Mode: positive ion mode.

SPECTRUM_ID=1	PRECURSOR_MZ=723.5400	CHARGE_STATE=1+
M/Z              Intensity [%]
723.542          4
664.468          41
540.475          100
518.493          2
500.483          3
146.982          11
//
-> A weak lead: SM 34:2;O2, C39H77N2O6P, [M+Na]+. RT 16.4 min.
Assigned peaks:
723.542 = C39H77N2NaO6P+ (precursor)
664.468 = C36H68NNaO6P+ (C3H9N lost)
146.982 = C2H5NaO4P+

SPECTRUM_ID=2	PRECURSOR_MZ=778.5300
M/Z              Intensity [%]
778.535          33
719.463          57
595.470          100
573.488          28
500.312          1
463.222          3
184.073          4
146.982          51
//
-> Ion formula probably C42H78NNaO8P+. Class: Glycerophospholipids. RT 17.7 min.
Assigned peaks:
778.535 = C42H78NNaO8P+ (precursor)
719.463 = C39H69NaO8P+ (C3H9N lost)
573.488 = C37H65O4+
146.982 = C2H5NaO4P+

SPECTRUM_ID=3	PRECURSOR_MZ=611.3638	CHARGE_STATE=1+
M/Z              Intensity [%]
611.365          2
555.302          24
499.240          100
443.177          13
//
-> Ion formula probably C40H52O3P+. Class: Benzene and substituted derivatives. RT 16.6 min.
Chance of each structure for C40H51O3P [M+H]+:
CC(C)(C)c1ccc(OP(Oc2ccc(-c3ccccc3)cc2)Oc2ccc(C(C)(C)C)cc2C(C)(C)C)c(C(C)(C)C)c1 (in silico), p=0.10
something else, p=0.90
Assigned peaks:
611.365 = C40H52O3P+ (precursor)
555.302 = C36H44O3P+ (C4H8 lost)
499.240 = C32H36O3P+
443.177 = C28H28O3P+

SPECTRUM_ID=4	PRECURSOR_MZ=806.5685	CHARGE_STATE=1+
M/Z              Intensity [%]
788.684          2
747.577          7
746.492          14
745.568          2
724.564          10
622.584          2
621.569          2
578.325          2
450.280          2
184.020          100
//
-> Ion formula probably C46H81NO8P+. RT 17.0 min.

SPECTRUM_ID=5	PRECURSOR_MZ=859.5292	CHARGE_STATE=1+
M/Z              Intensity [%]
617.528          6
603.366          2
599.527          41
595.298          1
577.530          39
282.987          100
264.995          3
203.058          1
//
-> Ion formula probably C43H81NaO13P+. This scan alone may not settle the call. RT 16.9 min.

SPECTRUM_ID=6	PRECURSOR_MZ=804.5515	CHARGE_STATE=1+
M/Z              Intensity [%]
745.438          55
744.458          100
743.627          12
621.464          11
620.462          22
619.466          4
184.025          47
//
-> Ion formula probably C46H79NO8P+. Some main peaks are unassigned, so the spectrum may be mixed. RT 16.3 min.

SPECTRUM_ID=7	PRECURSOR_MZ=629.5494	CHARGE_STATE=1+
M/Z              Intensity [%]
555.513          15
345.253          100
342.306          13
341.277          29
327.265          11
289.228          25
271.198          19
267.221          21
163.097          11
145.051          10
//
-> Ion formula probably C41H73O4+. This scan alone may not settle the call. Some main peaks are unassigned, so the spectrum may be mixed. RT 17.9 min.

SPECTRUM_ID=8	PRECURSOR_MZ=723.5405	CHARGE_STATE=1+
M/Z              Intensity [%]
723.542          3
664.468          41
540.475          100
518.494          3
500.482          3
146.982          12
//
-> A weak lead: SM 34:2;O2, C39H77N2O6P, [M+Na]+. RT 16.8 min.
Assigned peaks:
723.542 = C39H77N2NaO6P+ (precursor)
664.468 = C36H68NNaO6P+ (C3H9N lost)
146.982 = C2H5NaO4P+

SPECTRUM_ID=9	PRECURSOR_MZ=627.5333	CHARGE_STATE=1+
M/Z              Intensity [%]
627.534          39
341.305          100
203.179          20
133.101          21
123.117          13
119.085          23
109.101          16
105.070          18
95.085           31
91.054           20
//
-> Ion formula probably C41H71O4+. RT 17.3 min.
Assigned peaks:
627.534 = C41H71O4+ (precursor)
341.305 = C21H41O3+
203.179 = C15H23+
133.101 = C10H13+
123.117 = C9H15+
119.085 = C9H11+
109.101 = C8H13+
105.070 = C8H9+
95.085 = C7H11+
91.054 = C7H7+

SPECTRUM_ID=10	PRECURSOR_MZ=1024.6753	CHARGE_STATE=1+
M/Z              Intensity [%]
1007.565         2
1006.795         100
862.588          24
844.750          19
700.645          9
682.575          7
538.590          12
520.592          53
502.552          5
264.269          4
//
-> Ion formula probably C52H98NO18+. Some main peaks are unassigned, so the spectrum may be mixed. RT 17.8 min.

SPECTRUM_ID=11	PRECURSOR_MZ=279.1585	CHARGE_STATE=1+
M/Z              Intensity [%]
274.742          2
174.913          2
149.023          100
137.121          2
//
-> Likely formula C16H22O4 ([M+H]+, ion C16H23O4+). Class: Benzene and substituted derivatives. RT 17.9 min.
Chance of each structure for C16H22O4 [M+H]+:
Dibutyl phthalate, CCCCOC(=O)c1ccccc1C(=O)OCCCC, p=0.27
Diisobutyl phthalate, CC(C)COC(=O)c1ccccc1C(=O)OCC(C)C, p=0.06
Octyl hydrogen phthalate, CCCCCCCCOC(=O)c1ccccc1C(=O)O, p=0.05
something else, p=0.62
Assigned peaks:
149.023 = C8H5O3+

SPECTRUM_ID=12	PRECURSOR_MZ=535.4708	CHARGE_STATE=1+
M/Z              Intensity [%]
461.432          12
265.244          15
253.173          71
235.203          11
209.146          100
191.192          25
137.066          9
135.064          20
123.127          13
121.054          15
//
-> The ion is C34H63O4+. This scan alone may not settle the call. RT 18.1 min.

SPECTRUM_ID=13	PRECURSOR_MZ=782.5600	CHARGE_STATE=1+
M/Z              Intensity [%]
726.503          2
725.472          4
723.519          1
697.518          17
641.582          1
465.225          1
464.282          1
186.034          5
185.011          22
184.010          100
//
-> Ion formula probably C44H79NO8P+. The selected precursor is its M+2 isotope peak. RT 16.3 min.

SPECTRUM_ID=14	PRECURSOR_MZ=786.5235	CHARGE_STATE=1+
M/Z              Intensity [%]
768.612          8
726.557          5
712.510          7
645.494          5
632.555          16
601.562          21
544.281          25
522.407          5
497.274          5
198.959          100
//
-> Ion formula probably C40H78NNaO10P+. Another ion of the same compound would help confirm this. RT 16.3 min.

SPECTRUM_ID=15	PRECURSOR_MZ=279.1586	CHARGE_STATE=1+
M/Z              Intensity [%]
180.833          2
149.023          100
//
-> Likely formula C16H22O4 ([M+H]+, ion C16H23O4+). Class: Benzene and substituted derivatives. This scan alone may not settle the call. RT 16.7 min.
Chance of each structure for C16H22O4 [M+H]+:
Dibutyl phthalate, CCCCOC(=O)c1ccccc1C(=O)OCCCC, p=0.25
Diisobutyl phthalate, CC(C)COC(=O)c1ccccc1C(=O)OCC(C)C, p=0.05
Octyl hydrogen phthalate, CCCCCCCCOC(=O)c1ccccc1C(=O)O, p=0.04
something else, p=0.66
Assigned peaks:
149.023 = C8H5O3+

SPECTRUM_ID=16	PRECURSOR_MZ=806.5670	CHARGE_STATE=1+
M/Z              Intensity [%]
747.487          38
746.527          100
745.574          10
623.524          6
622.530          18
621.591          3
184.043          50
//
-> Likely formula C46H80NO8P ([M+H]+, ion C46H81NO8P+). Class: Glycerophospholipids. RT 17.9 min.
Assigned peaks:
746.527 = C44H75O7P+•
622.530 = C38H73NO3P+

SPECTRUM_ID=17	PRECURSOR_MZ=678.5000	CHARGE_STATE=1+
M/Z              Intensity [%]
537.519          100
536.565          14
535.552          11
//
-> Reads as inorganic or metal-containing ion. This scan alone may not settle the call. RT 18.2 min.

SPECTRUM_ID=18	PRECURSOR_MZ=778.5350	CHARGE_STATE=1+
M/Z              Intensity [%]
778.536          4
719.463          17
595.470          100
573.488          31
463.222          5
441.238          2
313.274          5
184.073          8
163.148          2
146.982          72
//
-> Ion formula probably C42H78NNaO8P+. Class: Glycerophospholipids. RT 18.0 min.
Assigned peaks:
778.536 = C42H78NNaO8P+ (precursor)
719.463 = C39H69NaO8P+ (C3H9N lost)
573.488 = C37H65O4+
463.222 = C23H37NaO6P+
313.274 = C19H37O3+
146.982 = C2H5NaO4P+

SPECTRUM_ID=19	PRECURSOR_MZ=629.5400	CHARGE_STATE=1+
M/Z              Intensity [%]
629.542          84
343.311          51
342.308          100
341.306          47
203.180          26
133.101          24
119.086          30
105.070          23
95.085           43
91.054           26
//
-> Ion formula probably C41H71O4+. Class: Glycerolipids. The selected precursor is its M+2 isotope peak. RT 17.2 min.

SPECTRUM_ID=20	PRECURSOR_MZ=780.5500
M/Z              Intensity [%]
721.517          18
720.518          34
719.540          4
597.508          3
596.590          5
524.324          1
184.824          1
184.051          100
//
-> Likely the lipid PC 36:5 (C44H78NO8P, [M+H]+). This scan alone may not settle the call. RT 17.8 min.
Assigned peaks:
721.517 = C42H74O7P+ (C2H5NO lost)

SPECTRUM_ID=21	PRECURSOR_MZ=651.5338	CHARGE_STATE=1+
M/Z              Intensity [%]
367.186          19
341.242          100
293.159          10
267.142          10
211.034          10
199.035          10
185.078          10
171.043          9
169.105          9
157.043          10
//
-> The ion is C43H71O4+. This scan alone may not settle the call. Some main peaks are unassigned, so the spectrum may be mixed. RT 16.8 min.

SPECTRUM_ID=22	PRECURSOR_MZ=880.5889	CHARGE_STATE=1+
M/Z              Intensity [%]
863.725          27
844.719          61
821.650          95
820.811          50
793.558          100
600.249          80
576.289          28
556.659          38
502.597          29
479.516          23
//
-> Ion formula probably C45H87NO13P+. Some main peaks are unassigned, so the spectrum may be mixed. RT 17.4 min.

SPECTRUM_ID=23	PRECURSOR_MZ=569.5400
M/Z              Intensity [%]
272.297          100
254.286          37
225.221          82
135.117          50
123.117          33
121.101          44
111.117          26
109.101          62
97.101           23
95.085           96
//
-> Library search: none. No confident formula. By mass alone: 135.117 C10H15+, 123.117 C9H15+, 121.101 C9H13+, 111.117 C8H15+, 109.101 C8H13+, 97.101 C7H13+, 95.085 C7H11+. RT 16.2 min.

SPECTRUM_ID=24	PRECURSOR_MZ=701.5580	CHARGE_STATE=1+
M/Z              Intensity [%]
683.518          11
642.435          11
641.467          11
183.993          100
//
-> Ion formula probably C39H78N2O6P+. This scan alone may not settle the call. RT 16.9 min.

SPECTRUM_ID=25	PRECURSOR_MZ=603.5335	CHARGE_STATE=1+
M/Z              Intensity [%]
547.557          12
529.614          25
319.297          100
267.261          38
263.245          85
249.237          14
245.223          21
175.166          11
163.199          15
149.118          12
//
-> Ion formula probably C39H71O4+. RT 17.4 min.

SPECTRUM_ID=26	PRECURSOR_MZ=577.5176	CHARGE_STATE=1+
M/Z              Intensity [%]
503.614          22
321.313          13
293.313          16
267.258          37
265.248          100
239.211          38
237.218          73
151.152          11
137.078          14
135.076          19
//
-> The ion is C37H69O4+. This scan alone may not settle the call. RT 17.0 min.

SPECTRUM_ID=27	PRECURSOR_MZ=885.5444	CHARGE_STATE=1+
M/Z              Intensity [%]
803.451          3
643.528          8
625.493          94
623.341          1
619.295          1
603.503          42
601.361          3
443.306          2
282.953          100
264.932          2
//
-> Ion formula probably C45H83NaO13P+. This scan alone may not settle the call. RT 17.4 min.

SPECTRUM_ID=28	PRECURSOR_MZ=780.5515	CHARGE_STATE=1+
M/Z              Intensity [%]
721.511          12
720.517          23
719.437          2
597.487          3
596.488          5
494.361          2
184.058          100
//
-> Ion formula probably C44H79NO8P+. This scan alone may not settle the call. RT 17.3 min.

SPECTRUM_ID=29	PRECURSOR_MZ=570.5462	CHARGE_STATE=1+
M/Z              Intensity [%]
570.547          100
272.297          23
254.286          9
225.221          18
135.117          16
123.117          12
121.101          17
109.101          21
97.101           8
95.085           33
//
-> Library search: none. No confident formula. By mass alone: 135.117 C10H15+, 123.117 C9H15+, 121.101 C9H13+, 109.101 C8H13+, 97.101 C7H13+, 95.085 C7H11+. RT 16.3 min.

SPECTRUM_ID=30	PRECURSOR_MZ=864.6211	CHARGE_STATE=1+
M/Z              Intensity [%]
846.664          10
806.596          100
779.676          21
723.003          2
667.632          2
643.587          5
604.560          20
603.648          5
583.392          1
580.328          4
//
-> Ion formula probably C46H90NO11S+. This scan alone may not settle the call. RT 17.4 min.

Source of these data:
Species: Homo sapiens
Acquired on: LTQ Velos ETD
Study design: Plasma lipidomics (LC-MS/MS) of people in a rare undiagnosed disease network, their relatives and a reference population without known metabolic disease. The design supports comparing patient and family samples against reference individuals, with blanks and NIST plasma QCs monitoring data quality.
Material: blood plasma
Method: LC-MS/MS lipidomics positive mode
Clinical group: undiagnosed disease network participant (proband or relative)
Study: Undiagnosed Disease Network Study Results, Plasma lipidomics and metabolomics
